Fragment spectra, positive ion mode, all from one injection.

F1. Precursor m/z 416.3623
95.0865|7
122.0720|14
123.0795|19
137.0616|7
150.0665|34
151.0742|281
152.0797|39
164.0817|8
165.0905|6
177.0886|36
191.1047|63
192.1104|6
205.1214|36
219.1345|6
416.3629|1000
Formula candidates: C26H46N3O+ 0.35. RT 9.0 min.

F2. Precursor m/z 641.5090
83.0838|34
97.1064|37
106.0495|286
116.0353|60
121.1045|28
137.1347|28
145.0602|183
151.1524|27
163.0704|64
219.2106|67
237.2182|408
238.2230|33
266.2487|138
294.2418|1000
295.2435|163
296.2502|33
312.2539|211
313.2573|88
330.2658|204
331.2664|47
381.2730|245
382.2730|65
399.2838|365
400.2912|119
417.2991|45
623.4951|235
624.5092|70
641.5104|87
Likely formula C36H68N2O7 ([M+H]+, ion C36H69N2O7+). Likely class: Carboxylic acids and derivatives. Confidence 0.99. RT 8.8 min.
Annotated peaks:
106.0495: C3H8NO3+
145.0602: C5H9N2O3+
163.0704: C5H11N2O4+
219.2106: C16H27+
294.2418: C18H32NO2+
312.2539: C18H34NO3+
330.2658: C21H34N2O+•
381.2730: C21H37N2O4+
399.2838: C21H39N2O5+
623.4951: C36H67N2O6+ loss of H2O
641.5104: C36H69N2O7+ (precursor)
Chance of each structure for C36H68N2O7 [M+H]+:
Topostin D (D640), CCCCCCCCCCCCCC(CC(=O)NCC(=O)NC(CO)C(=O)O)OC(=O)CCCCCCCCCCCC(C)C (0.14)
CC(C)CCCCCCCCCCCC(=O)OC(CCCCCCCCCCC(C)C)CC(=O)NCC(=O)NC(CO)C(=O)O (0.14)
NAGlySer 15:0/16:0, CCCCCCCCCCCCCCC(=O)OC(CCCCCCCC)CCCCCCC(=O)NCC(=O)NC(CO)C(=O)O (0.04)
not listed (0.68)

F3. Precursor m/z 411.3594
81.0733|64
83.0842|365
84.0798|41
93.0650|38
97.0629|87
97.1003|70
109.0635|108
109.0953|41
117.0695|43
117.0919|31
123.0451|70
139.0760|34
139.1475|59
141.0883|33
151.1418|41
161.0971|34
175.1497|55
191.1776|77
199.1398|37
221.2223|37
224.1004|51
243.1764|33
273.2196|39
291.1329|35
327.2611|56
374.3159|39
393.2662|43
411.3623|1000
Small ions: 139.1475 C10H19+, 117.0695 C9H9+, 97.1003 C7H13+, 84.0798 C5H10N+. RT 9.3 min.

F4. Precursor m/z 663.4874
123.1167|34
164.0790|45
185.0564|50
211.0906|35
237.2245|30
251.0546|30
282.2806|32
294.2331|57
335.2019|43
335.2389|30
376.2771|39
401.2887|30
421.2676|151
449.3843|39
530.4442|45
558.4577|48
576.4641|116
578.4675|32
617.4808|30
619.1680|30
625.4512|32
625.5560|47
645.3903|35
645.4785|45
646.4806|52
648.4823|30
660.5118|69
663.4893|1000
Likely formula C36H68N2O7 ([M+Na]+, ion C36H68N2NaO7+). A better scan would help confirm this. Confidence 0.78. RT 8.8 min.
Annotated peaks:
123.1167: C9H15+
211.0906: C6H15N2O6+
251.0546: C12H11O6+
294.2331: C22H30+•
401.2887: C22H41O6+
421.2676: C21H38N2NaO5+
530.4442: C33H58N2O3+•
576.4641: C35H62NO5+ loss of CH6NNaO2
617.4808: C35H66N2NaO5+ loss of CH2O2
645.4785: C36H66N2NaO6+ loss of H2O
663.4893: C36H68N2NaO7+ (precursor)
Chance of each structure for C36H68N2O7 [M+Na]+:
CC(C)CCCCCCCCCCCC(=O)OC(CCCCCCCCCCC(C)C)CC(=O)NCC(=O)NC(CO)C(=O)O (0.24)
Topostin D (D640), CCCCCCCCCCCCCC(CC(=O)NCC(=O)NC(CO)C(=O)O)OC(=O)CCCCCCCCCCCC(C)C (0.08)
NAGlySer 15:0/16:0, CCCCCCCCCCCCCCC(=O)OC(CCCCCCCC)CCCCCCC(=O)NCC(=O)NC(CO)C(=O)O (0.03)
not listed (0.65)

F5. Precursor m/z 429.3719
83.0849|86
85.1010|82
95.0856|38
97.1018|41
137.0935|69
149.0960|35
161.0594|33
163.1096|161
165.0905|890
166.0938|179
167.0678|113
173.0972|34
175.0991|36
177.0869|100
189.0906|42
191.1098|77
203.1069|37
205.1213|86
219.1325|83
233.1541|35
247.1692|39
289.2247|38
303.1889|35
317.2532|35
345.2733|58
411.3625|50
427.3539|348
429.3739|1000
Ion formula probably C29H49O2+. RT 8.8 min.

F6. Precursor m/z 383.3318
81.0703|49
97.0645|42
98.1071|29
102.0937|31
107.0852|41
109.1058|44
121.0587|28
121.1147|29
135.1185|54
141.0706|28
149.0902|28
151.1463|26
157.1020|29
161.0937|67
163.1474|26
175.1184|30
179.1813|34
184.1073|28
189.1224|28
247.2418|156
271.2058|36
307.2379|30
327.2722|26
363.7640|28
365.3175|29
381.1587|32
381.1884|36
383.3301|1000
Ion formula probably C27H43O+. A better scan would help confirm this. RT 8.8 min.

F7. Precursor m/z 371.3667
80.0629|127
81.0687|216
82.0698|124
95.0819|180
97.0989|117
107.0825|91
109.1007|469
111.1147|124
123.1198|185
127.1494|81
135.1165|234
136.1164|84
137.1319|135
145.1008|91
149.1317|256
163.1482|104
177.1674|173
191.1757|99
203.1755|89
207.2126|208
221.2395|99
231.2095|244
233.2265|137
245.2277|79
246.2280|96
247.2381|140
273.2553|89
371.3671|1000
Composition C27H47+; not identified further. RT 9.4 min.

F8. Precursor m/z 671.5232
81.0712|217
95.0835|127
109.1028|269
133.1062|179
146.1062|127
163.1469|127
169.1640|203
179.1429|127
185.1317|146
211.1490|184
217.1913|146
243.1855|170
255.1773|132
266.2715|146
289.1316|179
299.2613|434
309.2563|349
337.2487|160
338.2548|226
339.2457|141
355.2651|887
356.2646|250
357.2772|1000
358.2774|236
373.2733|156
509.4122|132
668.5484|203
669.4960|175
Composition C42H71O6+; not identified further. A better scan would help confirm this. Some main peaks are unassigned, so the spectrum may be mixed. RT 8.3 min.

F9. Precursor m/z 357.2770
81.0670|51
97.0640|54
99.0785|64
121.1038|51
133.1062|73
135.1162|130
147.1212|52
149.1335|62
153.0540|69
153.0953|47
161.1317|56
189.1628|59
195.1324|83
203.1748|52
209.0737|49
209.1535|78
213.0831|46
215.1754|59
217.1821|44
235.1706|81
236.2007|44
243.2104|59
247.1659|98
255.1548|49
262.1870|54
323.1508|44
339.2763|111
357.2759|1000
Ion formula probably C24H37O2+. A better scan would help confirm this. RT 9.4 min.

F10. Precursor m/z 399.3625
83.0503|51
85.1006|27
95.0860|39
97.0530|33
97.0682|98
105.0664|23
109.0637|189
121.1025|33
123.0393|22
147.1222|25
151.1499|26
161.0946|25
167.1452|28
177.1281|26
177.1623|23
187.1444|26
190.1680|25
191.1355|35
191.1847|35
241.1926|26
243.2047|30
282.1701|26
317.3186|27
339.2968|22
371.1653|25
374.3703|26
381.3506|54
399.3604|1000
Likely formula C28H46O ([M+H]+, ion C28H47O+). RT 9.2 min.

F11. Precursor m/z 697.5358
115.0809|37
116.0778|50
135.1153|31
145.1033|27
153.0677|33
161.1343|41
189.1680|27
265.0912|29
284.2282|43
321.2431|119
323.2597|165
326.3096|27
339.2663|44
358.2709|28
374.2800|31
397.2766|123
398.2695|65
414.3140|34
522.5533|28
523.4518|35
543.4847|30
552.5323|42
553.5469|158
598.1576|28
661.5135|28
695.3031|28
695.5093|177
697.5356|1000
Ion formula probably C42H74NaO6+. Another ion of the same compound would help confirm this. RT 8.3 min.

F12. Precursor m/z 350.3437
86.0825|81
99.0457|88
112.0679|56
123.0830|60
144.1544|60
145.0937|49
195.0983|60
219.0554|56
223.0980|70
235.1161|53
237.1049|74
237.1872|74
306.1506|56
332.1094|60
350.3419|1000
Ion formula probably C23H44NO+. A better scan would help confirm this. RT 8.3 min.

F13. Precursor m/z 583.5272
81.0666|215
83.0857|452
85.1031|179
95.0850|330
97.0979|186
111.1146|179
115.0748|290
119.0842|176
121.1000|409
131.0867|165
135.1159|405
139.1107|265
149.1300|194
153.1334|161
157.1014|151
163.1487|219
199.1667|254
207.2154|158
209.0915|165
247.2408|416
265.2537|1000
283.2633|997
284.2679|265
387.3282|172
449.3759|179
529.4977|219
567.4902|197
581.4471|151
Ion formula probably C36H71O5+. RT 9.2 min.

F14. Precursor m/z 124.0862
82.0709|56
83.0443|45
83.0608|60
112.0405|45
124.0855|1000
Composition C6H10N3+; not identified further. A better scan would help confirm this. RT 9.7 min.

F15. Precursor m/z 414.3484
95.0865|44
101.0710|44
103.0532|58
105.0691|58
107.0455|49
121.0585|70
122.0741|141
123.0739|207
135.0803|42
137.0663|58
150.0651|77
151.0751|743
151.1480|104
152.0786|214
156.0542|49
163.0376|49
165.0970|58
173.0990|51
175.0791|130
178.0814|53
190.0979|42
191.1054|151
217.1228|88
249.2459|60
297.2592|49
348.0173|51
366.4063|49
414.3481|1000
Small ions: 151.1480 C11H19+, 135.0803 C9H11O+, 105.0691 C8H9+, 103.0532 C8H7+, 101.0710 C4H9N2O+. RT 8.6 min.

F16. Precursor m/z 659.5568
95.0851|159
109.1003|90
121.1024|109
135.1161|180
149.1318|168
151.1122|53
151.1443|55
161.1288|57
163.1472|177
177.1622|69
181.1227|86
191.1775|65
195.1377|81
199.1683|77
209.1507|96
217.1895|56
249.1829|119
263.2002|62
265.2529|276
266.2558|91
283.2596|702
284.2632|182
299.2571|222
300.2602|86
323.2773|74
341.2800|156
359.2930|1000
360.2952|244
Likely formula C42H74O5 ([M+H]+, ion C42H75O5+). Likely class: Steroids and steroid derivatives. Confidence 0.87. RT 9.4 min.
Annotated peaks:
95.0851: C7H11+
109.1003: C8H13+
135.1161: C10H15+
149.1318: C11H17+
151.1122: C10H15O+
163.1472: C12H19+
177.1622: C13H21+
181.1227: C11H17O2+
191.1775: C14H23+
195.1377: C12H19O2+
199.1683: C12H23O2+
249.1829: C16H25O2+
263.2002: C17H27O2+
265.2529: C18H33O+
299.2571: C18H35O3+
359.2930: C24H39O2+

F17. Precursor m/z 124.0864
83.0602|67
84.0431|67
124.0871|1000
Composition C6H10N3+; not identified further. A better scan would help confirm this. Confidence 0.98. RT 8.7 min.
Annotated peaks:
83.0602: C4H7N2+ loss of C2H3N
124.0871: C6H10N3+ (precursor)

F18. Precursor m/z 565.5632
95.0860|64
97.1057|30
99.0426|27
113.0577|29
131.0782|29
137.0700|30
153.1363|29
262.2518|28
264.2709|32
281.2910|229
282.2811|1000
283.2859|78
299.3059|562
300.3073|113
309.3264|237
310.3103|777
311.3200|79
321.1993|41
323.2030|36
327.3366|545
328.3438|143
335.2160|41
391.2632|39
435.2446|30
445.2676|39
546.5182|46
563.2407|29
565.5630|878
Composition C36H73N2O2+; not identified further. Confidence 1.00. RT 9.6 min.
Annotated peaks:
95.0860: C7H11+
299.3059: C18H39N2O+
309.3264: C20H41N2+
310.3103: C20H40NO+
327.3366: C20H43N2O+
565.5630: C36H73N2O2+ (precursor)

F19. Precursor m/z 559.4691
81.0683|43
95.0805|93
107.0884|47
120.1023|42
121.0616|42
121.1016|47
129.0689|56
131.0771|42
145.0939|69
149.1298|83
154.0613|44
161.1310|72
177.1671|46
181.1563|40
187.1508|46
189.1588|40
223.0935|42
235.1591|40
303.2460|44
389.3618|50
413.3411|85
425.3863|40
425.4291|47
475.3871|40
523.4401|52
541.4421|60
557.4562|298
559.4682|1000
Ion formula probably C36H63O4+. A better scan would help confirm this. RT 8.5 min.

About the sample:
Organism or sample type: Homo sapiens
Acquired on: maXis
Clinical group: healthy
Extract: methanol-water (1:1)
Material: feces
Method: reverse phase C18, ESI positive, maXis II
Data set: twin study
